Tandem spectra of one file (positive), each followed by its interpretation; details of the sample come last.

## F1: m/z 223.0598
162.029:312 134.035:380 133.029:283 115.053:252[C9H7+] 106.041:276 105.034:374[C7H5O+] 91.054:571[C7H7+] 79.054:392[C6H7+] 78.046:999 77.040:830[C6H5+]
What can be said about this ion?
Tentatively Fraxidin, COc1cc2ccc(=O)oc2c(O)c1OC or a related isomer (C11H10O5, [M+H]+). Class: Coumarins and derivatives. Confidence 0.63. tR 582 s.
Chance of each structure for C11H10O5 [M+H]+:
  Fraxidin, COc1cc2ccc(=O)oc2c(O)c1OC 0.06
  Isofraxidin, COc1cc2ccc(=O)oc2c(OC)c1O 0.06
  none of these 0.88

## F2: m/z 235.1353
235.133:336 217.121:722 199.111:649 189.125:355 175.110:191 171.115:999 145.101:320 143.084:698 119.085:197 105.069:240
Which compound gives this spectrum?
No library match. No formula scored well. tR 577 s.

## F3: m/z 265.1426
173.097:899 145.100:941 143.082:475 133.099:376 131.085:627 125.095:999[C8H13O+] 119.085:598[C9H11+] 117.068:500[C9H9+] 105.070:712[C8H9+] 91.054:649[C7H7+]
What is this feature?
Likely formula C15H20O4 ([M+H]+, ion C15H21O4+). Class: Prenol lipids. Confidence 0.82. tR 597 s.

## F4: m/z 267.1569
230.124:503 202.129:597 174.134:621 145.100:508 137.092:999 136.087:749 119.086:574[C9H11+] 109.100:495[C8H13+] 107.085:530[C8H11+] 105.069:493[C8H9+]
Best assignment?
Composition C15H23O4+; not identified further. Class: Prenol lipids. Confidence 0.97. tR 570 s.
Chance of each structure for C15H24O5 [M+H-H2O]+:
  Dihydroartemisinin, CC1CCC2C(C)C(O)OC3OC4(C)CCC1C32OO4 0.30
  none of these 0.70

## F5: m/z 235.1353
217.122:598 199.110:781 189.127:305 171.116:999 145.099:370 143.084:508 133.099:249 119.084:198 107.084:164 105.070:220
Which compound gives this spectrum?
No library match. No formula scored well. tR 612 s.

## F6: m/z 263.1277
263.126:999[C15H19O4+ precursor] 201.125:319[C14H17O+ loss of CH2O3] 173.131:391[C13H17+ loss of C2H2O4] 171.114:272 169.099:237 143.084:346[C11H11+] 136.087:383 135.079:244[C9H11O+] 131.084:263 119.085:355[C9H11+]
What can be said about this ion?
Best ion formula, uncertain: C15H19O4+. Confidence 0.68. tR 572 s.

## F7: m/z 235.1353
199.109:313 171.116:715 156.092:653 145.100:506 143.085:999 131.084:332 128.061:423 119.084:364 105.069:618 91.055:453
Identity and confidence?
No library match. No formula scored well. tR 575 s.

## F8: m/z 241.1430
163.109:647 145.099:368 121.098:330 121.061:273 107.086:999[C8H11+] 105.070:302[C8H9+] 95.085:287[C7H11+] 93.070:526[C7H9+] 85.063:439[C5H9O+] 55.018:514[C3H3O+]
Which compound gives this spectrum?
Likely formula C13H20O4 ([M+H]+, ion C13H21O4+). Confidence 0.86. tR 563 s.

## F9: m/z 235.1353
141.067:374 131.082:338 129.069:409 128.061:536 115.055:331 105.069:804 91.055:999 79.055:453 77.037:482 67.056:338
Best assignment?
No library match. Ranked ion formulas (unconfirmed): C11H23O3S+, score 0.33. Low-mass fragments fit 91.055 C7H7+, 79.055 C6H7+. Possible markers: 91.055 (benzyl or tropylium). tR 585 s.

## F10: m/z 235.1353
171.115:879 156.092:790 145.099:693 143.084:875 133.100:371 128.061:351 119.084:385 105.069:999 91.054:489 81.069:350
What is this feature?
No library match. No formula scored well. tR 612 s.

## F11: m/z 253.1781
217.122:410 177.127:999[C12H17O+ loss of C3H8O2] 159.114:558[C12H15+ loss of C3H10O3] 133.100:442 123.080:368[C8H11O+] 121.099:395 119.085:599[C9H11+] 107.085:485[C8H11+] 93.069:469[C7H9+] 69.033:438[C4H5O+]
Best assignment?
Likely formula C15H24O3 ([M+H]+, ion C15H25O3+). Confidence 0.82. tR 609 s.

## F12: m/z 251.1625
193.121:999[C12H17O2+ loss of C3H6O] 151.075:679[C9H11O2+] 119.084:217[C9H11+] 107.084:249[C8H11+] 105.068:500[C8H9+] 97.064:404[C6H9O+] 93.069:289[C7H9+] 71.050:403[C4H7O+] 69.070:370[C5H9+] 69.034:229[C4H5O+]
What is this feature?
Likely formula C15H22O3 ([M+H]+, ion C15H23O3+). Confidence 0.82. tR 558 s.

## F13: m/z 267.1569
249.148:294[C15H21O3+ loss of H2O] 231.137:862[C15H19O2+ loss of 2 H2O] 213.125:739[C15H17O+ loss of 3 H2O] 203.143:202[C14H19O+ loss of CH2O2 + H2O] 191.105:394[C12H15O2+ loss of C3H8O2] 189.086:159 185.131:389[C14H17+ loss of CH6O4] 175.077:302 173.095:999[C12H13O+ loss of C3H10O3] 145.099:396
Best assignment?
Tentatively CC1=C2CC3C(CCC3(C)O)C(C)(O)CC2OC1=O (C15H22O4, [M+H]+). A better scan would help confirm this. Confidence 0.50. tR 590 s.
Chance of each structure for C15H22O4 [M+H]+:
  CC1=C2CC3C(CCC3(C)O)C(C)(O)CC2OC1=O 0.50
  Deoxyartemisinin, CC1CCC2C(C)C(=O)OC3OC4(C)CCC1C32O4 0.04
  none of these 0.46

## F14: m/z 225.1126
163.034:283 121.064:269[C8H9O+] 105.068:999[C8H9+] 95.047:372 93.069:274[C7H9+] 91.053:642[C7H7+] 81.070:524[C6H9+] 79.055:425[C6H7+] 71.051:280 55.054:394[C4H7+]
Annotation?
Best ion formula, uncertain: C12H17O4+. Confidence 0.54. tR 555 s.

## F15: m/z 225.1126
141.068:377[C11H9+ loss of CH8O4] 105.071:434[C8H9+] 93.069:290[C7H9+] 91.054:999[C7H7+] 81.068:259[C6H9+] 79.053:600[C6H7+] 78.046:236 77.037:337[C6H5+] 67.053:379[C5H7+] 55.054:585[C4H7+]
Best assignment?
Best ion formula, uncertain: C12H17O4+. Confidence 0.52. tR 556 s.

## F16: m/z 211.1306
107.085:452[C8H11+] 105.070:656[C8H9+] 93.069:267[C7H9+] 91.054:999[C7H7+] 81.070:392[C6H9+] 79.054:931[C6H7+] 77.039:378[C6H5+] 71.049:496[C4H7O+] 67.054:285[C5H7+] 55.055:396[C4H7+]
Which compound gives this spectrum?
Likely formula C12H18O3 ([M+H]+, ion C12H19O3+). A better scan would help confirm this. Confidence 0.89. tR 618 s.

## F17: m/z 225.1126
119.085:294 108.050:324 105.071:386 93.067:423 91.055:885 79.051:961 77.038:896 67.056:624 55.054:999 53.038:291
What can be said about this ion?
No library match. No formula scored well. Low-mass fragments fit 55.054 C4H7+. tR 553 s.

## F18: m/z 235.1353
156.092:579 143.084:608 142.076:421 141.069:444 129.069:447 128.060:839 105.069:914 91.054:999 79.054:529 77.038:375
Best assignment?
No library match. Ranked ion formulas (unconfirmed): C11H23O3S+, score 0.17. tR 575 s.

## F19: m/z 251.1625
251.162:190[C15H23O3+ precursor] 194.126:103 193.120:999[C12H17O2+ loss of C3H6O] 175.113:83 151.106:94 151.073:148 145.099:82 133.099:76 123.077:82 97.064:145[C6H9O+]
What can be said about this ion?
Likely formula C15H22O3 ([M+H]+, ion C15H23O3+). Confidence 0.82. tR 557 s.

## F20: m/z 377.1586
182.091:95 181.085:180[C10H13O3+] 178.060:280 163.074:999[C10H11O2+] 161.060:108[C10H9O2+] 151.038:586[C8H7O3+] 149.058:113[C9H9O2+] 137.058:170[C8H9O2+] 135.079:115[C9H11O+] 107.049:271[C7H7O+]
Annotation?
Likely formula C20H24O7 ([M+H]+, ion C20H25O7+). Confidence 0.90. tR 593 s.
Chance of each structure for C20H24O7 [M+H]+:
  COc1cc(C(=O)C(CO)Oc2ccc(CCCO)cc2OC)ccc1O (in silico) 0.14
  none of these 0.86

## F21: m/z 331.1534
227.105:281[C15H15O2+] 221.082:180 195.078:392[C14H11O+] 167.085:282[C13H11+] 163.074:187[C10H11O2+] 151.074:434[C9H11O2+] 137.058:999[C8H9O2+] 129.069:181 119.048:273[C8H7O+] 91.054:383[C7H7+]
Annotation?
Likely formula C19H22O5 ([M+H]+, ion C19H23O5+). Confidence 0.89. tR 624 s.

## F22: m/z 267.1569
249.147:650[C15H21O3+ loss of H2O] 231.136:834[C15H19O2+ loss of 2 H2O] 191.105:662[C12H15O2+ loss of C3H8O2] 185.130:664[C14H17+ loss of CH6O4] 173.097:772 145.099:999 137.093:779 136.086:623 133.102:609 105.069:671[C8H9+]
What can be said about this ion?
Likely formula C15H22O4 ([M+H]+, ion C15H23O4+). Confidence 0.79. tR 564 s.
Chance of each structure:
  CC1=COC2OC3(C)CCC4C(C)CCC1C24OO3 as [M+H]+ 0.23
  C=C1COC2OC3(C)CCC4C(C)CCC1C24OO3 as [M+H]+ 0.10
  Dihydroartemisinin, CC1CCC2C(C)C(O)OC3OC4(C)CCC1C32OO4 as [M+H-H2O]+ 0.07
  none of these 0.60

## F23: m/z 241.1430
105.069:741[C8H9+] 93.069:506[C7H9+] 91.054:805[C7H7+] 81.069:436[C6H9+] 79.055:999[C6H7+] 77.039:657[C6H5+] 69.070:295[C5H9+] 67.054:545[C5H7+] 55.054:799[C4H7+] 55.018:674[C3H3O+]
What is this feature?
Best ion formula, uncertain: C13H21O4+. Confidence 0.89. tR 564 s.

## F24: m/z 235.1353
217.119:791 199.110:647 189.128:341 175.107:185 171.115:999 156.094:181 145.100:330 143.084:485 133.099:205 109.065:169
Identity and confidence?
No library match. No formula scored well. tR 574 s.

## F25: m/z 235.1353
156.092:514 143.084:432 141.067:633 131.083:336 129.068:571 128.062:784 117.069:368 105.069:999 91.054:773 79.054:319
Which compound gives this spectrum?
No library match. Ranked ion formulas (unconfirmed): C11H23O3S+, score 0.23. tR 578 s.

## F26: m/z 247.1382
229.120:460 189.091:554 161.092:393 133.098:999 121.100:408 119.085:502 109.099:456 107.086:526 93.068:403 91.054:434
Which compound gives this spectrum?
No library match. No formula scored well. tR 558 s.

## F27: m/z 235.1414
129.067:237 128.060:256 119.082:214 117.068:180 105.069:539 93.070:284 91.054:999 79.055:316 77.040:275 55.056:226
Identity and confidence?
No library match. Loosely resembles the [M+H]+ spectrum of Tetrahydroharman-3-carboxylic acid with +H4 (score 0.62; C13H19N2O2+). Ranked ion formulas (unconfirmed): C13H19N2O2+, score 0.20. Low-mass fragments fit 105.069 C8H9+, 93.070 C7H9+, 79.055 C6H7+. tR 621 s.

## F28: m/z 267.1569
249.146:293[C15H21O3+ loss of H2O] 231.137:880[C15H19O2+ loss of 2 H2O] 213.126:609[C15H17O+ loss of 3 H2O] 191.107:273[C12H15O2+ loss of C3H8O2] 189.119:182 185.130:357 175.074:253 173.095:999[C12H13O+ loss of C3H10O3] 157.101:190[C12H13+] 145.100:387
Which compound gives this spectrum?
Tentatively CC1=C2CC3C(CCC3(C)O)C(C)(O)CC2OC1=O (C15H22O4, [M+H]+). Class: Prenol lipids. Confidence 0.55. tR 595 s.
Chance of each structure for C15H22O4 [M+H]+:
  CC1=C2CC3C(CCC3(C)O)C(C)(O)CC2OC1=O 0.55
  Deoxyartemisinin, CC1CCC2C(C)C(=O)OC3OC4(C)CCC1C32O4 0.05
  none of these 0.40

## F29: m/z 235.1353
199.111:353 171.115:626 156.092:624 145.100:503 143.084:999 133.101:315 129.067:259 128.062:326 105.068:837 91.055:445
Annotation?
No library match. No formula scored well. Low-mass fragments fit 91.055 C7H7+. Possible markers: 91.055 (benzyl or tropylium). tR 577 s.

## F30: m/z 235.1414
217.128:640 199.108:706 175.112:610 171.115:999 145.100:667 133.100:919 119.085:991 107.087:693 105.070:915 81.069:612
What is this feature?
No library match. Ranked ion formulas (unconfirmed): C13H19N2O2+, score 0.63. If right, neutral C13H18N2O2, [M+H]+. If C13H19N2O2+: main product ions: 175.112 C12H15O+, 119.085 C9H11+, 105.070 C8H9+, 81.069 C6H9+. tR 620 s.

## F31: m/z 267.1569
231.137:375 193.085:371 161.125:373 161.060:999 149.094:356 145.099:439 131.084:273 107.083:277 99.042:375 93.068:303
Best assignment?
Composition C15H23O4+; not identified further. Some main peaks are unassigned, so the spectrum may be mixed. tR 579 s.

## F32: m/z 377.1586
178.063:304 163.074:886[C10H11O2+] 151.038:999[C8H7O3+] 149.056:179 137.059:352[C8H9O2+] 135.079:277[C9H11O+] 135.044:174[C8H7O2+] 117.069:166[C9H9+] 107.048:937[C7H7O+] 103.053:325[C8H7+]
Which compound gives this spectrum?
Likely formula C20H24O7 ([M+H]+, ion C20H25O7+). Confidence 0.87. tR 593 s.
Chance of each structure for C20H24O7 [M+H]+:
  COc1cc(C(=O)C(CO)Oc2ccc(CCCO)cc2OC)ccc1O (in silico) 0.14
  none of these 0.86

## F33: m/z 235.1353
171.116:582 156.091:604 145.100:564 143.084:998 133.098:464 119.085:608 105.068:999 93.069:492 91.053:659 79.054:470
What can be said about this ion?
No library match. No formula scored well. tR 584 s.

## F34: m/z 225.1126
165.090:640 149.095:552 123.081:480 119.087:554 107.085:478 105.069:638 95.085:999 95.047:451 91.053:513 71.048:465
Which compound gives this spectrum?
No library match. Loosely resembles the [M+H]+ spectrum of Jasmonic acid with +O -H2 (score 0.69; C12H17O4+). Ranked ion formulas (unconfirmed): C12H17O4+, score 0.12. Mass differences fit C2H4O2 to 165.090. tR 552 s.

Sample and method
Species: Sarcandra hainanensis
MS platform: 6520B Q-TOF LC/MS
Material: plant extract
Title: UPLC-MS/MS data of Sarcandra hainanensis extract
